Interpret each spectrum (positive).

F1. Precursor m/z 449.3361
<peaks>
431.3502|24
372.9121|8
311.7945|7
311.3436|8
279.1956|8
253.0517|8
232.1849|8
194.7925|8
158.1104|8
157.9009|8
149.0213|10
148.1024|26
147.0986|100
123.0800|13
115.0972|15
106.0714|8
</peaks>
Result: Composition C26H45N2O4+; not identified further. A better scan would help confirm this. Eluted at 700 s.

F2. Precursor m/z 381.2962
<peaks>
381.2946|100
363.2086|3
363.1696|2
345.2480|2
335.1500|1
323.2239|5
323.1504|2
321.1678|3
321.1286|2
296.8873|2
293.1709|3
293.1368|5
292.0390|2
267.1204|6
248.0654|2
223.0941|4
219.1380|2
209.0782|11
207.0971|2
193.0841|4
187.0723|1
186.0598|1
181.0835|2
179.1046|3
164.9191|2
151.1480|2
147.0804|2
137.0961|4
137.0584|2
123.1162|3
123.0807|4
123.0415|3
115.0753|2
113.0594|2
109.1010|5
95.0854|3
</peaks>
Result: Fragments with one fitting formula: 151.1480 C11H19+, 137.0961 C9H13O+, 123.1162 C9H15+, 123.0807 C8H11O+, 115.0753 C6H11O2+, 113.0594 C6H9O2+, 109.1010 C8H13+, 95.0854 C7H11+. Eluted at 703 s.

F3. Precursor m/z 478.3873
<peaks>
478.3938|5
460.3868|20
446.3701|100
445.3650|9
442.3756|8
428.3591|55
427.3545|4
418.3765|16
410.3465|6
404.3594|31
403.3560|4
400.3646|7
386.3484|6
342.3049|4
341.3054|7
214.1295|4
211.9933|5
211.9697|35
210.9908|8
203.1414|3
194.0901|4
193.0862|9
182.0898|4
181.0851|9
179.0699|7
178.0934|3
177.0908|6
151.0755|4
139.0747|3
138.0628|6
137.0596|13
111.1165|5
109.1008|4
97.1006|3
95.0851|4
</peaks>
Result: Composition C29H52NO4+; not identified further. A better scan would help confirm this. Much of the strong signal is not assigned to this ion. Eluted at 697 s.

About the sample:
Acquired on: LTQ Velos ETD
Run type: pooled QC
Method: LC-MS/MS lipidomics positive mode
Title: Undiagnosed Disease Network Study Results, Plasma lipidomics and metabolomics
